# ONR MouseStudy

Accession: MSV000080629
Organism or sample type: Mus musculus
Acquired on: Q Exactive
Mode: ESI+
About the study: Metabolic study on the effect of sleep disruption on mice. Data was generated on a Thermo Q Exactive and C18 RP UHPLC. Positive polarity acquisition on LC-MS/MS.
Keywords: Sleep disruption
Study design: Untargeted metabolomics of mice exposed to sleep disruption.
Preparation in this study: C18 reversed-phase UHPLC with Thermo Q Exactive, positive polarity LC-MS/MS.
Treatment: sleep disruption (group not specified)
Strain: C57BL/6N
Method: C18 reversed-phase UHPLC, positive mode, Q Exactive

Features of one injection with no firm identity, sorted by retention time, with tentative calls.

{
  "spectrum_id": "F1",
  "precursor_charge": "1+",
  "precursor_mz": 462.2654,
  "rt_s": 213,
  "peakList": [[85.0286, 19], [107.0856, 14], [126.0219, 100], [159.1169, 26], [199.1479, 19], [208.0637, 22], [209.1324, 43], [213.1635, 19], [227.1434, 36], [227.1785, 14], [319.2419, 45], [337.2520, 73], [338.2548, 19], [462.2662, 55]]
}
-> Best ion formula, uncertain: C26H40NO4S+. Confidence 0.64.
Annotated peaks: m/z 85.0286 C4H5O2+ | m/z 107.0856 C8H11+ | m/z 126.0219 C2H8NO3S+ | m/z 159.1169 C12H15+ | m/z 199.1479 C15H19+ | m/z 208.0637 C7H14NO4S+ | m/z 209.1324 C16H17+ | m/z 213.1635 C16H21+ | m/z 227.1434 C16H19O+ | m/z 227.1785 C17H23+ | m/z 319.2419 C24H31+ (C2H9NO4S lost) | m/z 337.2520 C24H33O+ (C2H7NO3S lost) | m/z 462.2662 precursor

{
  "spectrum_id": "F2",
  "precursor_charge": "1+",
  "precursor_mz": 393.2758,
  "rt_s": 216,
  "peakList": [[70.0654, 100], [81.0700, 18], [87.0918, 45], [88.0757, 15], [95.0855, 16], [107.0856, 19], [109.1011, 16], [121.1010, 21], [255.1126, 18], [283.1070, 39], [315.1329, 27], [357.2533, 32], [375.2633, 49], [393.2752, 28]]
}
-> C22H37N2O4+; most likely C22H36N2O4 as [M+H]+. No structure assigned. Confidence 0.80.
Annotated peaks: m/z 70.0654 C4H8N+ | m/z 81.0700 C6H9+ | m/z 87.0918 C4H11N2+ | m/z 88.0757 C4H10NO+ | m/z 95.0855 C7H11+ | m/z 107.0856 C8H11+ | m/z 109.1011 C8H13+ | m/z 357.2533 C22H33N2O2+ (2 H2O lost) | m/z 375.2633 C22H35N2O3+ (H2O lost) | m/z 393.2752 precursor

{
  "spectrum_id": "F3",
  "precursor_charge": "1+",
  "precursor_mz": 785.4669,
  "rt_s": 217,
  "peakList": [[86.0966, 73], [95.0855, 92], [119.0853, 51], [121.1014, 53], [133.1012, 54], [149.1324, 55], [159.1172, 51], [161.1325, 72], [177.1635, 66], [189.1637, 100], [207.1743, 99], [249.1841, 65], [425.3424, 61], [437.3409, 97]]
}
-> Low-mass fragments fit 161.1325 C12H17+, 159.1172 C12H15+, 149.1324 C11H17+, 133.1012 C10H13+, 119.0853 C9H11+, 95.0855 C7H11+, 86.0966 C5H12N+. Commonly read as 86.0966 (leucine or isoleucine immonium), though other structures fit. No confident formula. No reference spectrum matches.

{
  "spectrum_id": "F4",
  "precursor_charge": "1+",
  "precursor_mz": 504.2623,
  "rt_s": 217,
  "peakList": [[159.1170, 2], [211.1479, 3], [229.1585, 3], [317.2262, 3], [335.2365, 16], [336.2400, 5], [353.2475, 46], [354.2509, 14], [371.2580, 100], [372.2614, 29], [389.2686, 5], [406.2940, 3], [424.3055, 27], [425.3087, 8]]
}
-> Best ion formula, uncertain: C24H42NO8S+.

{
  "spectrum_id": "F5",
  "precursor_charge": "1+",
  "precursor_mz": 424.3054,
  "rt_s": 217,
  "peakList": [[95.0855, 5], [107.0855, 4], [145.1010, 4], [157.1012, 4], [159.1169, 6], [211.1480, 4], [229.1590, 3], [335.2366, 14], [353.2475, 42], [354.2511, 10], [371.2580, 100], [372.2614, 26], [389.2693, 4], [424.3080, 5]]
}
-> Likely 3-Dehydrocholic acid, CC(CCC(=O)O)C1CCC2C3C(O)CC4CC(=O)CCC4(C)C3CC(O)C12C or a close isomer (C24H38O5, [M+NH4]+). Class: Steroids and steroid derivatives. Confidence 0.88.
Annotated peaks: m/z 95.0855 C7H11+ | m/z 159.1169 C12H15+ | m/z 211.1480 C16H19+ | m/z 335.2366 C24H31O+ (H11NO4 lost) | m/z 353.2475 C24H33O2+ (H9NO3 lost) | m/z 371.2580 C24H35O3+ (2 H2O + NH3 lost) | m/z 424.3080 precursor
Possible structures for C24H38O5 [M+NH4]+ (probability): 3-Dehydrocholic acid, CC(CCC(=O)O)C1CCC2C3C(O)CC4CC(=O)CCC4(C)C3CC(O)C12C: 39% | not listed: 61%

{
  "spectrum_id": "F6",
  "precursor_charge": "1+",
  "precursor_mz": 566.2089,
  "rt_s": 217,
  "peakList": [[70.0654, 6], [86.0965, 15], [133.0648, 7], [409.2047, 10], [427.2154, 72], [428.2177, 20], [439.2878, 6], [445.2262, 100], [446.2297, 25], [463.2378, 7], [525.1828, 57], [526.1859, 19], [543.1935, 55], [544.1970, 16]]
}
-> Low-mass fragments fit 86.0965 C5H12N+, 70.0654 C4H8N+. Commonly read as 86.0965 (leucine or isoleucine immonium), though other structures fit. No confident formula. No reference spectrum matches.

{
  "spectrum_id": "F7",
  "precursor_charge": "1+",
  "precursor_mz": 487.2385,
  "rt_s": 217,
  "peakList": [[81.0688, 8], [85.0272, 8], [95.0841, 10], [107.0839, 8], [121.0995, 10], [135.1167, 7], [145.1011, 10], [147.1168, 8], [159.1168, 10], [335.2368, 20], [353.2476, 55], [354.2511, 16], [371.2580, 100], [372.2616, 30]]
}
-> Low-mass fragments fit 159.1168 C12H15+, 147.1168 C11H15+, 145.1011 C11H13+, 135.1167 C10H15+. No confident formula. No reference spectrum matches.

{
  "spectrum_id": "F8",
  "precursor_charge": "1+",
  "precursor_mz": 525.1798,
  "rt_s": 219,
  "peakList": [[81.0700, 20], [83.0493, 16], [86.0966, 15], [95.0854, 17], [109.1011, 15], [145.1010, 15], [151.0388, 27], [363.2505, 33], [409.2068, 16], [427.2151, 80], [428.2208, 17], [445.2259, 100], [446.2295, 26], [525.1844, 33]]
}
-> Low-mass fragments fit 145.1010 C11H13+, 109.1011 C8H13+, 95.0854 C7H11+, 86.0966 C5H12N+, 81.0700 C6H9+. No confident formula. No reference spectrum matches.

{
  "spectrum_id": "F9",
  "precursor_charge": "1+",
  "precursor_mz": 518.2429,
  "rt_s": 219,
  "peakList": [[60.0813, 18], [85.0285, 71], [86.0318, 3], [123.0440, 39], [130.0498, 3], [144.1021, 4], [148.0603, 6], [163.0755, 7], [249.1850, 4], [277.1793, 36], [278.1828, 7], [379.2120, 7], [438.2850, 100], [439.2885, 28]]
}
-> C24H40NO9S+; most likely C24H39NO9S as [M+H]+. No structure assigned. Class: Fatty Acyls. Confidence 0.89.
Annotated peaks: m/z 60.0813 C3H10N+ | m/z 85.0285 C4H5O2+ | m/z 123.0440 C7H7O2+ | m/z 148.0603 C5H10NO4+ | m/z 163.0755 C10H11O2+ | m/z 277.1793 C17H25O3+ | m/z 379.2120 C21H31O6+ (C3H9NO3S lost) | m/z 438.2850 C24H40NO6+ (SO3 lost)
Possible structures for C24H39NO9S [M+H]+ (probability): C[N+](C)(C)CC(CC(=O)[O-])OC(=O)CCCCCCCCCCc1cc(O)cc(OS(=O)(=O)O)c1 (in silico): 16% | not listed: 84%

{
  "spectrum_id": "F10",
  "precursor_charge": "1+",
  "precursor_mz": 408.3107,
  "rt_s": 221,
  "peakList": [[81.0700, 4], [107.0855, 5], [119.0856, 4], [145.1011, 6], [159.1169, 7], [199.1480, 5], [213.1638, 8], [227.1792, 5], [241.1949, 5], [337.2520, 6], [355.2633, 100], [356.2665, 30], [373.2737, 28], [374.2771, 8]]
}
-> [M+NH4]+ of C24H38O4; a weak lead is 7alpha-hydroxy-3-oxo-5beta-cholan-24-oate, CC(CCC(=O)O)C1CCC2C3C(O)CC4CC(=O)CCC4(C)C3CCC12C or something close to it. Class: Steroids and steroid derivatives. Confidence 0.69.
Annotated peaks: m/z 81.0700 C6H9+ | m/z 107.0855 C8H11+ | m/z 119.0856 C9H11+ | m/z 145.1011 C11H13+ | m/z 159.1169 C12H15+ | m/z 199.1480 C15H19+ | m/z 213.1638 C16H21+ (C8H21NO4 lost) | m/z 337.2520 C24H33O+ (H9NO3 lost) | m/z 355.2633 C24H35O2+ (2 H2O + NH3 lost) | m/z 373.2737 C24H37O3+ (H2O + NH3 lost)
Possible structures for C24H38O4 [M+NH4]+ (probability): Apocholic acid, CC(CCC(=O)O)C1CCC2=C3CCC4CC(O)CCC4(C)C3CC(O)C21C: 30% | 7alpha-hydroxy-3-oxo-5beta-cholan-24-oate, CC(CCC(=O)O)C1CCC2C3C(O)CC4CC(=O)CCC4(C)C3CCC12C: 12% | not listed: 58%

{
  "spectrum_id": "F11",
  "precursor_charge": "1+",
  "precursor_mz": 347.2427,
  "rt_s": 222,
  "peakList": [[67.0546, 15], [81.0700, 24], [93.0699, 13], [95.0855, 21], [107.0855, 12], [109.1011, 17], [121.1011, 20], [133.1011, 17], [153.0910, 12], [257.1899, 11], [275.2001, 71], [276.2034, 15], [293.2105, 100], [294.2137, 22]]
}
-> C18H35O6+; most likely C18H34O6 as [M+H]+. No structure assigned. Confidence 1.00.
Annotated peaks: m/z 67.0546 C5H7+ | m/z 81.0700 C6H9+ | m/z 93.0699 C7H9+ | m/z 95.0855 C7H11+ | m/z 107.0855 C8H11+ | m/z 109.1011 C8H13+ | m/z 133.1011 C10H13+ | m/z 153.0910 C9H13O2+ (C9H22O4 lost) | m/z 257.1899 C18H25O+ (H10O5 lost) | m/z 275.2001 C18H27O2+ (H8O4 lost) | m/z 293.2105 C18H29O3+ (3 H2O lost)
Possible structures for C18H34O6 [M+H]+ (probability): Phloionic acid, O=C(O)CCCCCCCC(O)C(O)CCCCCCCC(=O)O: 30% | not listed: 70%

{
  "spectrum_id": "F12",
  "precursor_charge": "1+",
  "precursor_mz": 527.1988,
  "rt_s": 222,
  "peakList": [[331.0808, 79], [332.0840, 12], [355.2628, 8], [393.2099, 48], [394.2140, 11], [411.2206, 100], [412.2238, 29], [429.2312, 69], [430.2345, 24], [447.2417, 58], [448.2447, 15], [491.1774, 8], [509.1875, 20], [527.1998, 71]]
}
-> Precursor loses H2O to 509.1875, SO3 to 447.2417. Formula candidates: C23H35N4O6S2+ 0.11. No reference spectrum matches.

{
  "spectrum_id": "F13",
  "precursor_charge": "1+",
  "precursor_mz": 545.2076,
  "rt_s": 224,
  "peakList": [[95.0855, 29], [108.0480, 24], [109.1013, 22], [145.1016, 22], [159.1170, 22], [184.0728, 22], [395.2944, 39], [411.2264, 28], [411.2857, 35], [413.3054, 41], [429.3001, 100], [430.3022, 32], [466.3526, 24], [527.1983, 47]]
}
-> Precursor loses H2O to 527.1983. Low-mass fragments fit 159.1170 C12H15+, 145.1016 C11H13+, 109.1013 C8H13+, 95.0855 C7H11+. No confident formula. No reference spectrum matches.

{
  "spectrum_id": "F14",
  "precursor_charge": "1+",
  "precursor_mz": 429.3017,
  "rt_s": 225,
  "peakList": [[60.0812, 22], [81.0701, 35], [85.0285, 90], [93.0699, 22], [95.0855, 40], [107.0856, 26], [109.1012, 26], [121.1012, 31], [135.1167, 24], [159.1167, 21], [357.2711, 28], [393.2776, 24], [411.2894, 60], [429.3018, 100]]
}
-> Low-mass fragments fit 159.1167 C12H15+, 135.1167 C10H15+, 109.1012 C8H13+, 107.0856 C8H11+, 95.0855 C7H11+, 93.0699 C7H9+, 85.0285 C4H5O2+, 81.0701 C6H9+, 60.0812 C3H10N+. Commonly read as 85.0285 (the acylcarnitine marker), though other structures fit. No confident formula. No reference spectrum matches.

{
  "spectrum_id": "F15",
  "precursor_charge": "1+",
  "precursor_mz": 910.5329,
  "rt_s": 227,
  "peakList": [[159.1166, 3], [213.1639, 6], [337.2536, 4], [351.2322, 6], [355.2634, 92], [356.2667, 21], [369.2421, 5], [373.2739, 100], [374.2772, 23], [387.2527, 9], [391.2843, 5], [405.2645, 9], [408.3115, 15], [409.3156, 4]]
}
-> Best ion formula, uncertain: C44H80NO18+. This ion alone may not settle the call. Confidence 0.71.
Annotated peaks: m/z 213.1639 C16H21+ | m/z 337.2536 C24H33O+ | m/z 351.2322 C24H31O2+ | m/z 355.2634 C24H35O2+ | m/z 369.2421 C24H33O3+ | m/z 373.2739 C24H37O3+ | m/z 387.2527 C24H35O4+ | m/z 391.2843 C24H39O4+ | m/z 405.2645 C24H37O5+ | m/z 408.3115 C24H42NO4+

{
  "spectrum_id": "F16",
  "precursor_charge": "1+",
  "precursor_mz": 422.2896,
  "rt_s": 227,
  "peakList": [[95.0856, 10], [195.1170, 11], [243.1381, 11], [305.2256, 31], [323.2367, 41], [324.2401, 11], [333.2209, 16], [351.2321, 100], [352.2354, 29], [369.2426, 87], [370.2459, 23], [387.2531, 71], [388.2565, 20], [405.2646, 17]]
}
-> [M+NH4]+ of C24H36O5; a weak lead is 3a-7,12-diketo-cholanic-acid, CC(CCC(=O)O)C1CCC2C3C(=O)CC4CC(O)CCC4(C)C3CC(=O)C12C or something close to it. Class: Steroids and steroid derivatives. Confidence 0.65.
Annotated peaks: m/z 95.0856 C7H11+ | m/z 195.1170 C15H15+ | m/z 305.2256 C23H29+ (CH11NO5 lost) | m/z 323.2367 C23H31O+ (CH9NO4 lost) | m/z 333.2209 C24H29O+ (H11NO4 lost) | m/z 351.2321 C24H31O2+ (H9NO3 lost) | m/z 369.2426 C24H33O3+ (2 H2O + NH3 lost) | m/z 387.2531 C24H35O4+ (H2O + NH3 lost) | m/z 405.2646 C24H37O5+ (NH3 lost)
Possible structures for C24H36O5 [M+NH4]+ (probability): 3a-7,12-diketo-cholanic-acid, CC(CCC(=O)O)C1CCC2C3C(=O)CC4CC(O)CCC4(C)C3CC(=O)C12C: 34% | 3alpha-Hydroxy-1,7-dioxo-5beta-cholan-24-oic Acid, CC(CCC(=O)O)C1CCC2C3C(=O)CC4CC(O)CC(=O)C4(C)C3CCC12C: 5% | CC(CCC(=O)O)C1CCC2C3CC(=O)C4CC(=O)CCC4(C)C3CC(O)C12C: 3% | not listed: 58%

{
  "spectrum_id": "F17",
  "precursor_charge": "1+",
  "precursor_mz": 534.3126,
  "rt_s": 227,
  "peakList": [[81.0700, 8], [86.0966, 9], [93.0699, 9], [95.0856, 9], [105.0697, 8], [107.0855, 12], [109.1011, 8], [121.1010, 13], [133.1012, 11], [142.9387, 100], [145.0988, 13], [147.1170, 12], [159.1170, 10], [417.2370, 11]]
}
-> Low-mass fragments fit 159.1170 C12H15+, 147.1170 C11H15+, 133.1012 C10H13+, 109.1011 C8H13+, 107.0855 C8H11+, 105.0697 C8H9+, 95.0856 C7H11+, 93.0699 C7H9+, 86.0966 C5H12N+, 81.0700 C6H9+. No confident formula. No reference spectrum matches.

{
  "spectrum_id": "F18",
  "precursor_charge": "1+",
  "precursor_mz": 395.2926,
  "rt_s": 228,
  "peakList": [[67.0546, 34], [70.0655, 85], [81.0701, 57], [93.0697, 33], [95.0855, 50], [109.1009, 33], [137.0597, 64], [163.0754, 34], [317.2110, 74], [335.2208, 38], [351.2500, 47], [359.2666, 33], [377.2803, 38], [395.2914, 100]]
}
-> Best ion formula, uncertain: C22H39N2O4+. Confidence 0.50.
Annotated peaks: m/z 67.0546 C5H7+ | m/z 70.0655 C4H8N+ | m/z 81.0701 C6H9+ | m/z 93.0697 C7H9+ | m/z 95.0855 C7H11+ | m/z 109.1009 C8H13+ | m/z 137.0597 C8H9O2+ | m/z 163.0754 C10H11O2+ | m/z 317.2110 C20H29O3+ (C2H10N2O lost) | m/z 335.2208 C20H31O4+ (C2H8N2 lost) | m/z 377.2803 C22H37N2O3+ (H2O lost) | m/z 395.2914 precursor

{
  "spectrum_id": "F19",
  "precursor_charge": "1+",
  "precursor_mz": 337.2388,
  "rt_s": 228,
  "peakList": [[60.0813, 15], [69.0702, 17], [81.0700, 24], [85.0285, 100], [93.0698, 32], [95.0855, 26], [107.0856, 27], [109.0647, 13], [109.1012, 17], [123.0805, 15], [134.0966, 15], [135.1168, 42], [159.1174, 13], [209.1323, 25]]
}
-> The ion is C20H33O4+. This scan alone may not settle the call. Confidence 0.90.
Annotated peaks: m/z 69.0702 C5H9+ | m/z 81.0700 C6H9+ | m/z 85.0285 C4H5O2+ | m/z 93.0698 C7H9+ | m/z 95.0855 C7H11+ | m/z 107.0856 C8H11+ | m/z 109.0647 C7H9O+ | m/z 109.1012 C8H13+ | m/z 123.0805 C8H11O+ | m/z 135.1168 C10H15+ | m/z 159.1174 C12H15+ (C8H18O4 lost)

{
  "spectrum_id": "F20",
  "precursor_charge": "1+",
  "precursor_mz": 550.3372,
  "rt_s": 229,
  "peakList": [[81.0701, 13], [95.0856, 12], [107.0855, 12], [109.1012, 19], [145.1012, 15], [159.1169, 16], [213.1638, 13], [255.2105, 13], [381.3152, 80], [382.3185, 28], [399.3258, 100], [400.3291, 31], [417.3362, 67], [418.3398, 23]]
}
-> C27H52NO8S+; most likely C27H48O8S as [M+NH4]+. No structure assigned.

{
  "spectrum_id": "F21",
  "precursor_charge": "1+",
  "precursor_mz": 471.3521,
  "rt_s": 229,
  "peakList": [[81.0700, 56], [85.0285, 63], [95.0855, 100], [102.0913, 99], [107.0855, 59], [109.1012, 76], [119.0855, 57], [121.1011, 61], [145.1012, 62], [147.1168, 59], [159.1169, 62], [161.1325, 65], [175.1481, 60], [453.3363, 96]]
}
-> Best ion formula, uncertain: C24H47N4O5+. The call may need more than this one scan. Confidence 0.75.
Annotated peaks: m/z 81.0700 C6H9+ | m/z 85.0285 C4H5O2+ | m/z 95.0855 C7H11+ | m/z 102.0913 C5H12NO+ | m/z 107.0855 C8H11+ | m/z 109.1012 C8H13+ | m/z 119.0855 C9H11+ | m/z 145.1012 C11H13+ | m/z 147.1168 C11H15+ | m/z 159.1169 C12H15+ | m/z 161.1325 C12H17+ | m/z 175.1481 C13H19+
Possible structures for C24H46N4O5 [M+H]+ (probability): NCCCCCCNC(=O)CCCCC(=O)NCCCCCCNC(=O)CCCCC(=O)O: 33% | not listed: 67%

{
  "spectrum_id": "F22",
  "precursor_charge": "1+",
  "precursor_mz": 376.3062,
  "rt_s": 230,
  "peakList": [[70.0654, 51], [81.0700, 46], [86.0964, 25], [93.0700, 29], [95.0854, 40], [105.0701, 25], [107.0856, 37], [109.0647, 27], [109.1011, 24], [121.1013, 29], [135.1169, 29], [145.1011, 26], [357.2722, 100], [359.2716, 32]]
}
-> Best ion formula, uncertain: C20H42NO5+. This scan alone may not settle the call. Confidence 0.75.
Annotated peaks: m/z 70.0654 C4H8N+ | m/z 81.0700 C6H9+ | m/z 86.0964 C5H12N+ | m/z 93.0700 C7H9+ | m/z 95.0854 C7H11+ | m/z 105.0701 C8H9+ | m/z 107.0856 C8H11+ | m/z 109.0647 C7H9O+ | m/z 109.1011 C8H13+ | m/z 135.1169 C10H15+ | m/z 145.1011 C11H13+

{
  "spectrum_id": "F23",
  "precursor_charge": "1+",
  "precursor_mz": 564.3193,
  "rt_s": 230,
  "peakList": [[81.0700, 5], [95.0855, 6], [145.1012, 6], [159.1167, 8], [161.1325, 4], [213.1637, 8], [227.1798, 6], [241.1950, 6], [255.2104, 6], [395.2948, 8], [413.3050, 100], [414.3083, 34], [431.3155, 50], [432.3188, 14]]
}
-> C27H50NO9S+; most likely C27H46O9S as [M+NH4]+. No structure assigned.

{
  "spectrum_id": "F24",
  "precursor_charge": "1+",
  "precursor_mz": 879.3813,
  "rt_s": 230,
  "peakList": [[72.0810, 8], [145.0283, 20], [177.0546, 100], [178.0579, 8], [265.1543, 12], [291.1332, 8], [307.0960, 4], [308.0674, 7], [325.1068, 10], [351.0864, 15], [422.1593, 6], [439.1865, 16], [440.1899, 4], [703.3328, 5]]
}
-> C48H55N4O12+; most likely C48H54N4O12 as [M+H]+. No structure assigned. Confidence 0.89.
Annotated peaks: m/z 72.0810 C4H10N+ | m/z 145.0283 C9H5O2+ | m/z 177.0546 C10H9O3+ | m/z 265.1543 C14H21N2O3+ | m/z 291.1332 C15H19N2O4+ | m/z 307.0960 C19H15O4+ | m/z 308.0674 C16H10N3O4+ | m/z 422.1593 C24H24NO6+ | m/z 439.1865 C24H27N2O6+ | m/z 703.3328 C38H47N4O9+ (C10H8O3 lost)

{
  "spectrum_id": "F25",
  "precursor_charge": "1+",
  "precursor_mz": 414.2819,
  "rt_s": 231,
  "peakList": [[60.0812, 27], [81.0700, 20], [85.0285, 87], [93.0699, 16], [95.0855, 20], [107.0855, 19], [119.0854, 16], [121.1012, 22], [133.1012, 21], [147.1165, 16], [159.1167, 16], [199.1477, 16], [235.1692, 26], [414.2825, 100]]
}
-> C22H40NO6+; most likely C22H39NO6 as [M+H]+. No structure assigned. Confidence 0.93.
Annotated peaks: m/z 60.0812 C3H10N+ | m/z 81.0700 C6H9+ | m/z 85.0285 C4H5O2+ | m/z 93.0699 C7H9+ | m/z 95.0855 C7H11+ | m/z 107.0855 C8H11+ | m/z 119.0854 C9H11+ | m/z 133.1012 C10H13+ | m/z 147.1165 C11H15+ | m/z 159.1167 C12H15+ | m/z 199.1477 C15H19+ | m/z 235.1692 C15H23O2+ (C7H17NO4 lost) | m/z 414.2825 precursor

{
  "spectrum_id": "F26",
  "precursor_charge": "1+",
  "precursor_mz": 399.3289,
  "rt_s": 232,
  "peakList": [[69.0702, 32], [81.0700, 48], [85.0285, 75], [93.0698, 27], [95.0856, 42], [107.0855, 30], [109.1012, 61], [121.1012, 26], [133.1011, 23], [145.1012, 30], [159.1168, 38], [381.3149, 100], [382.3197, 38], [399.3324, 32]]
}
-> Low-mass fragments fit 159.1168 C12H15+, 145.1012 C11H13+, 133.1011 C10H13+, 109.1012 C8H13+, 107.0855 C8H11+, 95.0856 C7H11+, 93.0698 C7H9+, 85.0285 C4H5O2+, 81.0700 C6H9+, 69.0702 C5H9+. No confident formula. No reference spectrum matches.

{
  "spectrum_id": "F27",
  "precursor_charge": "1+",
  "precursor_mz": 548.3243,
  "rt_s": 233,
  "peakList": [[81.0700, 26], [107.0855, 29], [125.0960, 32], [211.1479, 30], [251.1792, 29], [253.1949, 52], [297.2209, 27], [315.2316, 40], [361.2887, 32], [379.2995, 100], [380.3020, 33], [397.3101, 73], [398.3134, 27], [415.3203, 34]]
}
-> Best ion formula, uncertain: C27H50NO8S+. Class: Steroids and steroid derivatives. Confidence 0.69.
Annotated peaks: m/z 81.0700 C6H9+ | m/z 107.0855 C8H11+ | m/z 125.0960 C8H13O+ | m/z 211.1479 C16H19+ | m/z 251.1792 C19H23+ | m/z 253.1949 C19H25+ | m/z 297.2209 C21H29O+

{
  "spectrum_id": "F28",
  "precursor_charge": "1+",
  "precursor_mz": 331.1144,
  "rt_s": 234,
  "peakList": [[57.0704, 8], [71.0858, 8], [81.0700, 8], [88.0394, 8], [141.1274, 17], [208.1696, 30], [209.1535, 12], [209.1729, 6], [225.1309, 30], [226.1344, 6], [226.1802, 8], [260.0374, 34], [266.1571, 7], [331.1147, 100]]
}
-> The ion is C16H20NaO6+. This ion alone may not settle the call.

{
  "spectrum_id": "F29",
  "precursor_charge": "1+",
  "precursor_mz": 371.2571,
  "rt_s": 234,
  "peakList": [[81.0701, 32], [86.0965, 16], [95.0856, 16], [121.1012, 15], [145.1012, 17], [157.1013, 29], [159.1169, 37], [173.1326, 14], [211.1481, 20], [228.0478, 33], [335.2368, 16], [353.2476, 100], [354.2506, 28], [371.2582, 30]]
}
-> Precursor loses H2O to 353.2476, 2 H2O to 335.2368. Low-mass fragments fit 173.1326 C13H17+, 159.1169 C12H15+, 157.1013 C12H13+, 145.1012 C11H13+, 95.0856 C7H11+, 86.0965 C5H12N+, 81.0701 C6H9+. Commonly read as 86.0965 (leucine or isoleucine immonium), though other structures fit. No confident formula. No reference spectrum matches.
